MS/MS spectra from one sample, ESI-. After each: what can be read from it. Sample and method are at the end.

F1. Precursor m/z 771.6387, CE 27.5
78.9593[309] "O3P-",91.9779[42],168.0441[899] "C4H11NO4P-",771.6394[999] "C44H88N2O6P- precursor"
Assignment: Ion C44H88N2O6P-, likely [M-H]- of C44H89N2O6P; structure open. Class: Sphingolipids. Confidence 0.83. Retention time: 15.1 min.

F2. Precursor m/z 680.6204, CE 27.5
61.9375[135],91.9781[327],155.0839[148],188.0024[141],335.3315[282] "C23H43O-",337.3138[147] "C22H41O2-",380.3530[210] "C24H46NO2-",381.3365[697] "C24H45O3-",424.3811[289] "C26H50NO3-",436.3761[339],526.8685[167],680.6209[999] "C42H82NO5- precursor"
Assignment: Ion formula probably C42H82NO5-. Confidence 0.72. Retention time: 15.1 min.

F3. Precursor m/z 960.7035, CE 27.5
79.9306[104],91.9757[578],277.8636[121],279.2337[999] "C18H31O2-",283.2652[317] "C18H35O2-",323.8397[111],486.0692[142],757.0084[125],770.0330[126],797.3591[126]
Assignment: Ion formula probably C56H99NO9P-. Confidence 0.51. Retention time: 14.9 min.

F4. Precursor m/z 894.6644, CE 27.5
66.9033[65],91.9765[300],100.0861[59],110.8823[59],259.2435[109] "C19H31-",303.2334[999] "C20H31O2-",321.7495[88],548.4101[163] "C29H59NO6P-",747.5262[75]
Assignment: Ion C51H93NO9P-, likely [M+HCOO]- of C50H92NO7P; structure open. Class: Glycerophospholipids. This scan alone may not settle the call. Confidence 0.81. Retention time: 14.7 min.

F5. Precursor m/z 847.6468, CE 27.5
78.9595[80],84.0708[32],91.9725[100],91.9787[76],127.9410[34],168.0442[327],186.2289[40],205.8688[41],272.1970[39],281.2492[95] "C18H33O2-",282.2545[41],303.2322[112],304.2356[59],504.3116[38],603.1964[36],797.6550[999]
Assignment: Probably SM 42:2;O2, C47H93N2O6P, as [M+Cl]-. Confidence 0.73. Retention time: 14.8 min.

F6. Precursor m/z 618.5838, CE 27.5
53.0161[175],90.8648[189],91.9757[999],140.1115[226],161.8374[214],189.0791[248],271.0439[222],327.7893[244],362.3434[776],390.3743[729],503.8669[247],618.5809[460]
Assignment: Ion formula probably C40H76NO3-. This ion alone may not settle the call. Retention time: 15.1 min.

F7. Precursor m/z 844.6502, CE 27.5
59.0138[311] "C2H3O2-",71.0136[202] "C3H3O2-",89.0253[318] "C3H5O3-",91.9780[529],119.0367[173] "C4H7O4-",120.9907[169],147.9584[219],159.0064[160],168.0443[471],281.2488[213] "C18H33O2-",307.2643[280] "C20H35O2-",335.2971[247] "C22H39O2-",555.9013[221],636.5917[409] "C40H78NO4-",784.6415[999]
Assignment: Probably HexCer 39:1;O3, C45H87NO9, as [M+CH3COO]-. Confidence 0.71. Retention time: 14.8 min.

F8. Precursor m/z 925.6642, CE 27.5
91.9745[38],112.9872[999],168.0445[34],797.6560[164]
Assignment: Ion formula probably C49H95N2NaO10P-. This ion alone may not settle the call. Confidence 0.72. Retention time: 15.1 min.

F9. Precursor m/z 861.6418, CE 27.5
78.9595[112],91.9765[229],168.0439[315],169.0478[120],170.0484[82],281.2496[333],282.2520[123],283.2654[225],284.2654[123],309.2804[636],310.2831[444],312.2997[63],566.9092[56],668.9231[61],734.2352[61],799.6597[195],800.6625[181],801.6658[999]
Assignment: Ion formula probably C47H91NO10P-. Class: Glycerophospholipids. What was isolated is the M+1 isotope of that ion. Confidence 0.89. The spectrum may be mixed. Retention time: 14.8 min.

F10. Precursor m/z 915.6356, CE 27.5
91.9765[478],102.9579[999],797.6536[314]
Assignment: Ion formula probably C48H94ClN2NaO8P-. This ion alone may not settle the call. Confidence 0.52. Retention time: 14.8 min.

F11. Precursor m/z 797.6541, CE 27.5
78.9594[304] "O3P-",91.9762[32],168.0442[969] "C4H11NO4P-",797.6549[999] "C46H90N2O6P- precursor"
Assignment: Ion C46H90N2O6P-, likely [M-H]- of C46H91N2O6P; structure open. Confidence 0.88. Retention time: 14.8 min.

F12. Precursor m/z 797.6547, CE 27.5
74.0101[37],78.9595[337] "O3P-",91.9772[162],168.0442[953] "C4H11NO4P-",652.8376[39],677.8651[41],797.6555[999] "C46H90N2O6P- precursor"
Assignment: Probably SM 41:2;O2, C46H91N2O6P, as [M-H]-. Confidence 0.85. Retention time: 15.1 min.

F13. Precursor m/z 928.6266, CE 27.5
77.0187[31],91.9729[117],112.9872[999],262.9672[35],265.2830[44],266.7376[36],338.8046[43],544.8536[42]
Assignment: Ion formula probably C48H92NNaO12P-. This ion alone may not settle the call. Confidence 0.78. Retention time: 14.9 min.

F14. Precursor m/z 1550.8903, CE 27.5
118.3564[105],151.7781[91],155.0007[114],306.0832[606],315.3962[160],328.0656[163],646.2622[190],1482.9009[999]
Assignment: Tentatively CCCCCCCCCCCCCC=CC(O)C(COC1OC(CO)C(OC2OC(CO)C(OC3OC(CO)C(O)C(O)C3NC(C)=O)C(OC3(C(=O)O)CC(O)C(NC(=O)CO)C(C(O)C(O)CO)O3)C2O)C(O)C1O)NC(=O)CCCCCCCCCCCCCCCCCCCCCCC or a related isomer (C73H133N3O27, [M-H+HCOONa]-). This ion alone may not settle the call. Confidence 0.51. Retention time: 14.8 min.

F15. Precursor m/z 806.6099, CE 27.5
78.0223[166],91.1249[155],91.9731[464],91.9789[381],178.0280[194] "C5H9NO4P-",303.2321[999] "C20H31O2-",318.9073[235],357.2797[542] "C24H37O2-",486.8302[186],520.3792[352] "C27H55NO6P-"
Assignment: Ion C47H85NO7P-, likely [M-H]- of C47H86NO7P; structure open. Class: Glycerophospholipids. This scan alone may not settle the call. Confidence 0.76. Retention time: 15.0 min.

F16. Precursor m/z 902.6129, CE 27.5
89.0251[235] "C3H5O3-",91.9768[363],106.0597[119],112.9871[999],149.8875[153],372.3212[144],522.6112[137],798.6636[170]
Assignment: Ion formula probably C46H90NNaO12P-. This ion alone may not settle the call. Confidence 0.62. Retention time: 15.0 min.

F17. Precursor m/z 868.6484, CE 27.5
91.9773[127],126.9054[33],217.8885[39],259.2427[52] "C19H31-",303.2330[999] "C20H31O2-",504.3814[43] "C27H55NO5P-",522.3908[138] "C27H57NO6P-",579.8968[34],808.6227[99] "C47H87NO7P- loss of C2H4O2"
Assignment: Probably PC O-40:4, C48H90NO7P, as [M+HCOO]-. Confidence 0.72. Retention time: 14.7 min.

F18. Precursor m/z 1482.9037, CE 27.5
113.0258[84] "C5H5O3-",116.0368[63] "C4H6NO3-",119.0364[36],143.0358[49] "C6H7O4-",154.0522[66] "C7H8NO3-",158.0469[198] "C6H8NO4-",161.0469[37],179.0576[34],186.0416[45] "C7H8NO5-",202.0723[47] "C8H12NO5-",218.0674[72] "C8H12NO6-",262.0935[84] "C10H16NO7-",306.0832[999] "C11H16NO9-",648.6304[83],810.6854[57],972.7326[118],1175.8142[242],1482.9050[889] "C73H132N3O27- precursor"
Assignment: Ion formula probably C73H132N3O27-. Confidence 0.86. Retention time: 14.9 min.

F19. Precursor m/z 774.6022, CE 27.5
78.9591[85] "O3P-",91.9773[207],127.0256[69],161.2026[64],161.9509[70],168.0443[68] "C4H11NO4P-",178.2139[72],273.1118[71],283.2649[999] "C18H35O2-",648.6855[79]
Assignment: Ion formula probably C43H85NO8P-. Class: Glycerophospholipids. Confidence 0.77. Retention time: 15.0 min.
Chance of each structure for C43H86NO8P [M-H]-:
  1,2-Distearoyl-glycero-3-phospho-N,N-dimethylethanolamine, CCCCCCCCCCCCCCCCCC(=O)OCC(COP(=O)(O)OCCN(C)C)OC(=O)CCCCCCCCCCCCCCCCC: 0.39
  not listed: 0.61

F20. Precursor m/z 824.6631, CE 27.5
59.0137[706] "C2H3O2-",71.0140[709] "C3H3O2-",89.0252[999] "C3H5O3-",91.9737[850],101.0256[386] "C4H5O3-",119.0366[329] "C4H7O4-",168.0517[258] "C4H10NO6-",644.5974[544] "C42H78NO3-"
Assignment: Probably HexCer 42:2;O3, C48H91NO9, as [M-H]-. Confidence 0.90. Retention time: 14.8 min.

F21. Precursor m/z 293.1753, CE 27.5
63.0065[129],67.0251[130],71.0140[239] "C3H3O2-",91.9753[365],186.0191[145],193.1608[256] "C13H21O-",220.1472[225],221.1548[760] "C14H21O2- loss of C3H4O2",236.1055[999],249.1868[259] "C16H25O2- loss of CO2",293.1783[555] "C17H25O4- precursor"
Assignment: [M-H]- of C17H26O4; probably CC(C)(C)C1=CC(O)(CCC(=O)O)C=C(C(C)(C)C)C1=O or a near isomer. Class: Prenol lipids. Confidence 0.78. Retention time: 14.9 min.
Chance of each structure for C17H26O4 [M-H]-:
  CC(C)(C)C1=CC(O)(CCC(=O)O)C=C(C(C)(C)C)C1=O: 0.42
  not listed: 0.58

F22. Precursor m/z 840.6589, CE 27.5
59.0137[456] "C2H3O2-",66.8917[103],71.0139[307] "C3H3O2-",79.0033[98] "CH3O4-",89.0249[722] "C3H5O3-",91.9763[999],101.0253[552] "C4H5O3-",119.0362[375] "C4H7O4-",148.9403[128],221.2770[115],314.0975[119],378.3759[210] "C25H48NO-",464.9298[123],632.5977[759] "C41H78NO3-",642.1540[147],746.6505[143]
Assignment: Ion formula probably C48H90NO10-. Confidence 0.65. Retention time: 14.9 min.

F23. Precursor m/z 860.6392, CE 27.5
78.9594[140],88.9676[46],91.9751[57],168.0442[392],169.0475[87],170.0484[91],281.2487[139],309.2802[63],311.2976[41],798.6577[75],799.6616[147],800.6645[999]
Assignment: Ion formula probably C47H91NO10P-. The spectrum may be mixed. Retention time: 14.8 min.

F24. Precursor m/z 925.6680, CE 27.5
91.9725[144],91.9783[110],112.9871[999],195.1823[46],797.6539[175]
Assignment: Ion formula probably C49H95N2NaO10P-. This ion alone may not settle the call. Confidence 0.74. Retention time: 14.7 min.

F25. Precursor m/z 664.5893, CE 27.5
91.9744[999],125.9150[219],144.0024[224],178.1829[199],227.2034[227] "C14H27O2-",399.3721[241],618.5845[646] "C40H76NO3- loss of CH2O2"
Assignment: Ion formula probably C41H78NO5-. Confidence 0.77. Retention time: 15.0 min.

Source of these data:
Sample origin: Mus musculus
Instrument: Thermo Q Exactive Orbitrap
Study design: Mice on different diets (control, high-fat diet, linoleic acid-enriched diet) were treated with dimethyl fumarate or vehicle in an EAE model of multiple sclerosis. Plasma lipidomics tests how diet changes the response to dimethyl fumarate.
Medium: linoleic acid-enriched diet
Material: blood plasma
Treatment: vehicle
This injection: sample source: Plasma; diet: LA
Title: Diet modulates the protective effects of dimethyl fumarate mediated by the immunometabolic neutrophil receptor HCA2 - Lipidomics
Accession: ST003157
